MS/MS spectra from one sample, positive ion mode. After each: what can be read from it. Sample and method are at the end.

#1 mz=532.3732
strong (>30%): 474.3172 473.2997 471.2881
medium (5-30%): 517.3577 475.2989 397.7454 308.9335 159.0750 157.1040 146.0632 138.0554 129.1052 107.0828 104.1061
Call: A weak lead: LPC O-18:0, C26H56NO6P, [M+Na]+. Some main peaks are unassigned, so the spectrum may be mixed. RT = 7.7 min

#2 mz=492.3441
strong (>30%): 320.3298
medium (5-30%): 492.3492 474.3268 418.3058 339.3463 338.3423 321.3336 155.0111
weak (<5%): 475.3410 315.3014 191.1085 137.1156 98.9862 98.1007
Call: Probably LPE O-20:2, C25H50NO6P, as [M+H]+. Confidence 0.86. RT = 7.8 min.
Assigned peaks: 492.3492 = precursor; 418.3058 = C22H45NO4P+ (C3H6O2 lost); 338.3423 = C22H44NO+ (C3H7O5P lost); 320.3298 = C22H42N+ (C3H9O6P lost)

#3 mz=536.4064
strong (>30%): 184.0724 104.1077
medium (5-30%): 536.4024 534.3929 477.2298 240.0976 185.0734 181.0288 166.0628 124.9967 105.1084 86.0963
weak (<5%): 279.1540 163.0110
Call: A weak lead: LPC O-20:1, C28H58NO6P, [M+H]+. This scan alone may not settle the call. Confidence 0.69. RT = 7.8 min.
Assigned peaks: 536.4024 = precursor; 166.0628 = C5H13NO3P+; 104.1077 = C5H14NO+; 86.0963 = C5H12N+

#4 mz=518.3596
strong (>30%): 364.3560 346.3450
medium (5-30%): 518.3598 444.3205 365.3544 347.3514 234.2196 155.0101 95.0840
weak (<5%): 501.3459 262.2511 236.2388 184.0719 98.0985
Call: Tentative composition C27H53NO6P+. This scan alone may not settle the call. Confidence 0.78. RT = 8.0 min.
Assigned peaks: 518.3598 = precursor; 364.3560 = C24H46NO+ (C3H7O5P lost); 346.3450 = C24H44N+ (C3H9O6P lost); 155.0101 = C3H8O5P+

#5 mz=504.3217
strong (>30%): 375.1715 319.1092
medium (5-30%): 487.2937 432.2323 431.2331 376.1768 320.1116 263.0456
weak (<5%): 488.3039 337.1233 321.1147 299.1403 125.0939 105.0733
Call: [M+NH4]+ of C29H43O4P; best candidate, uncertain: CC(C)(C)c1cc2c(c(C(C)(C)C)c1)OP(=O)(O)Oc1c(cc(C(C)(C)C)cc1C(C)(C)C)C2. Confidence 0.60. RT = 8.0 min.
Candidates for C29H43O4P [M+NH4]+, with the chance of each: 0.60 CC(C)(C)c1cc2c(c(C(C)(C)C)c1)OP(=O)(O)Oc1c(cc(C(C)(C)C)cc1C(C)(C)C)C2; 0.40 not listed
Assigned peaks: 431.2331 = C25H36O4P+ (C4H11N lost); 375.1715 = C21H28O4P+ (C8H19N lost); 319.1092 = C17H20O4P+ (C12H27N lost); 263.0456 = C13H12O4P+

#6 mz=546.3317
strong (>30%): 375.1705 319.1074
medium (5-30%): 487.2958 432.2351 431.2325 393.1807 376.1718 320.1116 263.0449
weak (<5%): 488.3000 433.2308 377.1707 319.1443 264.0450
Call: Candidate ion formulas, none certain: C33H44N3O4+, score 0.26. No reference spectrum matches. RT = 8.1 min

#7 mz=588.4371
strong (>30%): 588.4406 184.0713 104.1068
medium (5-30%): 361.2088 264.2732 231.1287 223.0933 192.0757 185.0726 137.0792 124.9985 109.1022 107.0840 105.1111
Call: Tentative composition C32H63NO6P+. RT = 8.2 min

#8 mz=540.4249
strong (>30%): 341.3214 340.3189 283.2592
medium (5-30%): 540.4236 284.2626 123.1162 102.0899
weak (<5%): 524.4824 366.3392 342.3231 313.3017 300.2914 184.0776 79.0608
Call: Tentative composition C31H58NO6+. This scan alone may not settle the call. RT = 8.2 min

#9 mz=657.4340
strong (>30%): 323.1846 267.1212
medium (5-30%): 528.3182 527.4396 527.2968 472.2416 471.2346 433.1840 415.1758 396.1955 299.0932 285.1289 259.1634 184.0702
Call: [M+H]+ of C39H60O8; best candidate, uncertain: CC(C)(C)c1cc(CCC(=O)OCC(CO)(CO)COC(=O)CCc2cc(C(C)(C)C)c(O)c(C(C)(C)C)c2)cc(C(C)(C)C)c1O. This scan alone may not settle the call. Confidence 0.59. RT = 8.6 min.
Candidates for C39H60O8 [M+H]+, with the chance of each: 0.59 CC(C)(C)c1cc(CCC(=O)OCC(CO)(CO)COC(=O)CCc2cc(C(C)(C)C)c(O)c(C(C)(C)C)c2)cc(C(C)(C)C)c1O; 0.05 CC(C)(C)c1cc(CCC(=O)OCC(C)(COC(=O)CCc2cc(C(C)(C)C)c(O)c(C(C)(C)C)c2)C(O)O)cc(C(C)(C)C)c1O; 0.36 not listed
Assigned peaks: 527.2968 = C31H43O7+ (C8H18O lost); 471.2346 = C27H35O7+ (C12H26O lost); 433.1840 = C23H29O8+; 415.1758 = C23H27O7+; 323.1846 = C18H27O5+; 267.1212 = C14H19O5+

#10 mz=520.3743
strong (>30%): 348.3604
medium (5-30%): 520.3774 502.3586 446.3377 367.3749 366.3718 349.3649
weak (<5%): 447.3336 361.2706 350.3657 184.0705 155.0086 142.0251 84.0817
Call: Probably LPE O-22:2, C27H54NO6P, as [M+H]+. Confidence 0.89. RT = 8.6 min.
Assigned peaks: 520.3774 = precursor; 446.3377 = C24H49NO4P+ (C3H6O2 lost); 366.3718 = C24H48NO+ (C3H7O5P lost); 348.3604 = C24H46N+ (C3H9O6P lost)

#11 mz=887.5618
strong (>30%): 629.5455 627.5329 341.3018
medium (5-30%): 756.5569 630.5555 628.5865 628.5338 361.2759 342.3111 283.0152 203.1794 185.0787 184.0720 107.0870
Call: A weak lead: PI 38:4, C47H83O13P, [M+H]+. Confidence 0.52. RT = 8.7 min.
Assigned peaks: 630.5555 = C41H74O4+•; 627.5329 = C41H71O4+; 283.0152 = C15H8O4P+; 203.1794 = C15H23+

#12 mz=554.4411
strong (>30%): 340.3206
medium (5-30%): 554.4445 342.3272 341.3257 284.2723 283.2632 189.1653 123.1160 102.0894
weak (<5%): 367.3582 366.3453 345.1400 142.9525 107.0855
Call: Tentative composition C32H60NO6+. Likely class: Fatty Acyls. This scan alone may not settle the call. Confidence 0.88. RT = 8.7 min.
Assigned peaks: 554.4445 = precursor; 340.3206 = C21H42NO2+; 283.2632 = C18H35O2+; 123.1160 = C9H15+; 107.0855 = C8H11+

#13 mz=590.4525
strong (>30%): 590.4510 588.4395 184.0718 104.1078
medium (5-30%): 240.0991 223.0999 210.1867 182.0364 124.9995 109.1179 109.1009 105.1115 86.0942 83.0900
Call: Composition C32H65NO6P+; not identified further. This scan alone may not settle the call. RT = 8.7 min

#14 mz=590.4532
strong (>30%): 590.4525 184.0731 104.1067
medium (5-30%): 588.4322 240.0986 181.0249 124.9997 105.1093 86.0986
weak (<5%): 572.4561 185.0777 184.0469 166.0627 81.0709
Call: C32H65NO6P+; most likely C32H64NO6P as [M+H]+. No structure assigned. Likely class: Glycerophospholipids. Confidence 0.94. RT = 8.8 min.
Assigned peaks: 590.4525 = precursor; 240.0986 = C8H19NO5P+; 181.0249 = C5H10O5P+; 124.9997 = C2H6O4P+; 104.1067 = C5H14NO+

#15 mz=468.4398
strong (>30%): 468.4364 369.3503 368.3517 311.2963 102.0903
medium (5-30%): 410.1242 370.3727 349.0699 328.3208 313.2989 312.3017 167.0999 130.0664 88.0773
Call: Tentatively CCCCCCCCCCCCCCCCCC(=O)OCCN1C(C)(C)CC(O)CC1(C)C or a related isomer (C29H57NO3, [M+H]+). Likely class: Fatty Acyls. This scan alone may not settle the call. Confidence 0.70. RT = 9.0 min.
Candidates for C29H57NO3 [M+H]+, with the chance of each: 0.70 CCCCCCCCCCCCCCCCCC(=O)OCCN1C(C)(C)CC(O)CC1(C)C; 0.30 not listed
Assigned peaks: 468.4364 = precursor; 369.3503 = C27H45+ (C2H13NO3 lost); 368.3517 = C23H46NO2+ (C6H12O lost); 328.3208 = C20H42NO2+ (C9H16O lost); 102.0903 = C5H12NO+

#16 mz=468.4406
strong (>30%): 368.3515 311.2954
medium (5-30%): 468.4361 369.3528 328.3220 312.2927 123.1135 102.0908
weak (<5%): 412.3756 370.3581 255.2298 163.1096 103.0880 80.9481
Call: Tentatively CCCCCCCCCCCCCCCCCC(=O)OCCN1C(C)(C)CC(O)CC1(C)C or a related isomer (C29H57NO3, [M+H]+). Likely class: Fatty Acyls. This scan alone may not settle the call. Confidence 0.70. RT = 9.0 min.
Candidates for C29H57NO3 [M+H]+, with the chance of each: 0.70 CCCCCCCCCCCCCCCCCC(=O)OCCN1C(C)(C)CC(O)CC1(C)C; 0.30 not listed
Assigned peaks: 468.4361 = precursor; 368.3515 = C23H46NO2+ (C6H12O lost); 102.0908 = C5H12NO+

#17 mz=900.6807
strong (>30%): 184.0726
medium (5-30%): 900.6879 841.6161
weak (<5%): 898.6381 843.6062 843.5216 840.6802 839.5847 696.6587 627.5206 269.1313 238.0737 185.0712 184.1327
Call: Probably PC O-46:8, C54H94NO7P, as [M+H]+. This scan alone may not settle the call. Confidence 0.71. RT = 9.0 min

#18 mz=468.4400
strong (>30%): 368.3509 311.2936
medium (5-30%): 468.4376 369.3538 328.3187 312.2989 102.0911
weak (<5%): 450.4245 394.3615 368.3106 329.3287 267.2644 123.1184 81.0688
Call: Tentatively CCCCCCCCCCCCCCCCCC(=O)OCCN1C(C)(C)CC(O)CC1(C)C or a related isomer (C29H57NO3, [M+H]+). Likely class: Fatty Acyls. Confidence 0.63. RT = 9.1 min.
Candidates for C29H57NO3 [M+H]+, with the chance of each: 0.63 CCCCCCCCCCCCCCCCCC(=O)OCCN1C(C)(C)CC(O)CC1(C)C; 0.37 not listed
Assigned peaks: 468.4376 = precursor; 368.3509 = C23H46NO2+ (C6H12O lost); 311.2936 = C20H39O2+ (C9H19NO lost); 102.0911 = C5H12NO+

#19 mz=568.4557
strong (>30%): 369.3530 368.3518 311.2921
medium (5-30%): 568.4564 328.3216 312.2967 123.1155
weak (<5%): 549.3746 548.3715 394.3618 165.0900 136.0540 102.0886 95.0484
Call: C33H62NO6+; most likely C33H61NO6 as [M+H]+. No structure assigned. This scan alone may not settle the call. Confidence 0.82. RT = 9.1 min.
Candidates for C33H61NO6 [M+H]+, with the chance of each: 0.18 CCCCCCCCCCCCCCCCCC(=O)OCCN1C(C)(C)CC(OC(=O)CCC(=O)O)CC1(C)C (in silico); 0.82 not listed
Assigned peaks: 568.4564 = precursor; 368.3518 = C23H46NO2+; 328.3216 = C20H42NO2+

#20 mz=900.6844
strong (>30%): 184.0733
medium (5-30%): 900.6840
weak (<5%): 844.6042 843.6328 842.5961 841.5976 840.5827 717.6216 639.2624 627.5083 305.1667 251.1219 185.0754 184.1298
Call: Tentative composition C54H95NO7P+. This scan alone may not settle the call. Confidence 0.72. RT = 9.1 min

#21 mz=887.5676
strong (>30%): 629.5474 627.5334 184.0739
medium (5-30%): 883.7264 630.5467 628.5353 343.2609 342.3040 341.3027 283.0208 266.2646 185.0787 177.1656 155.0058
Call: No confident formula. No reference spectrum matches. RT = 9.2 min

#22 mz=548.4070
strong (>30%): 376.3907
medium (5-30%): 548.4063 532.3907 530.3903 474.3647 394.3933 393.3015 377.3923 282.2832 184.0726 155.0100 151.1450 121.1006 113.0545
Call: Tentative composition C29H59NO6P+. This scan alone may not settle the call. RT = 9.7 min

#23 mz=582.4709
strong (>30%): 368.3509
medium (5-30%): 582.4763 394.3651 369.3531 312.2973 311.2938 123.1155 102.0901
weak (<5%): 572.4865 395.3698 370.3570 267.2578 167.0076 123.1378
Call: Composition C34H64NO6+; not identified further. This scan alone may not settle the call. Confidence 0.91. RT = 9.7 min.
Assigned peaks: 582.4763 = precursor; 368.3509 = C23H46NO2+; 311.2938 = C20H39O2+

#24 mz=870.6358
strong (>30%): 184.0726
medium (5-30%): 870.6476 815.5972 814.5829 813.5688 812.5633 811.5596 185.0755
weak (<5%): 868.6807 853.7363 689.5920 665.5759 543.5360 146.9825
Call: Tentative composition C52H89NO7P+. This scan alone may not settle the call. Confidence 0.72. RT = 9.8 min.
Assigned peaks: 811.5596 = C49H80O7P+ (C3H9N lost)

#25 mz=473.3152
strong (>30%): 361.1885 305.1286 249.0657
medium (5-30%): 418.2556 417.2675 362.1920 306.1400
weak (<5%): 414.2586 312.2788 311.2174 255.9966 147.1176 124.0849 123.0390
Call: Tentative composition C29H46O3P+. This scan alone may not settle the call. RT = 9.8 min

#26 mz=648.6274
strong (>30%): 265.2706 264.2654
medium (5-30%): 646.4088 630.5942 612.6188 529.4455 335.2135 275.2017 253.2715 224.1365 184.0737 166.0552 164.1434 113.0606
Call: Composition C42H82NO3+; not identified further. Some main peaks are unassigned, so the spectrum may be mixed. RT = 9.8 min

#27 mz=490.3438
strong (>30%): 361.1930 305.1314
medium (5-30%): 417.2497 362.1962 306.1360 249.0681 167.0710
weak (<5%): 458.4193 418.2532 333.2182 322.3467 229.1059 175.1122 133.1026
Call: Tentative composition C29H49NO3P+. Likely class: Benzene and substituted derivatives. This scan alone may not settle the call. Confidence 0.77. RT = 9.8 min.
Candidates for C29H45O3P [M+NH4]+, with the chance of each: 0.29 bis(2,4-ditert-butylphenyl) methyl phosphite, COP(Oc1ccc(C(C)(C)C)cc1C(C)(C)C)Oc1ccc(C(C)(C)C)cc1C(C)(C)C; 0.08 CC(C)(C)c1ccc(OP(C)(=O)Oc2ccc(C(C)(C)C)cc2C(C)(C)C)c(C(C)(C)C)c1; 0.63 not listed
Assigned peaks: 361.1930 = C21H30O3P+ (C8H19N lost); 322.3467 = C22H44N+ (C7H5O3P lost); 249.0681 = C13H14O3P+

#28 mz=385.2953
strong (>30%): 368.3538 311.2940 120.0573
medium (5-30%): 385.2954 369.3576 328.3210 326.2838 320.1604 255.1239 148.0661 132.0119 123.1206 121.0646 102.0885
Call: Mass differences fit C2H2O3 to 311.2940. Small ions: 121.0646 C8H9O+. No confident formula. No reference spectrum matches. RT = 9.8 min

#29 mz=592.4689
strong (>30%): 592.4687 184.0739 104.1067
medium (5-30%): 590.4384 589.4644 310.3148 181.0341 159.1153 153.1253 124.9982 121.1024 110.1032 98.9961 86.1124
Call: Composition C32H67NO6P+; not identified further. RT = 9.8 min

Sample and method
Organism: Homo sapiens
Mass spectrometer: maXis
Material: sputum
Extract: ethyl acetate and methanol
Clinical group: cystic fibrosis
Method: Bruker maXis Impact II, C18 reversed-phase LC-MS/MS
Project: Longitudinal CF Sputum Samples
